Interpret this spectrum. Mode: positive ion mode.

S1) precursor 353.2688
261.2210 977 (C18H29O+ (C3H8O3 lost))
243.2105 1000 (C18H27+)
177.1638 435 (C13H21+)
173.1323 338 (C13H17+)
163.1481 519 (C12H19+)
159.1168 302 (C12H15+)
149.1325 352 (C11H17+)
147.1167 289 (C11H15+)
135.1168 549 (C10H15+)
131.0856 328 (C10H11+)
121.1011 896 (C9H13+)
109.1011 429 (C8H13+)
107.0855 551 (C8H11+)
95.0855 892 (C7H11+)
93.0699 697 (C7H9+)
81.0700 944 (C6H9+)
79.0543 470 (C6H7+)
67.0545 587 (C5H7+)
-> C21H37O4+; most likely C21H36O4 as [M+H]+. No structure assigned. Estimated probability 0.98. RT = 6.8 min

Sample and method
Organism: Homo sapiens
Instrument: Q Exactive
Study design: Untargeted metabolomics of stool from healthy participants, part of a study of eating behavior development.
Clinical group: healthy
Method: C18 RP-UHPLC, Q Exactive, positive mode
Material: stool
Extract: ethanol-water (9:1)
Data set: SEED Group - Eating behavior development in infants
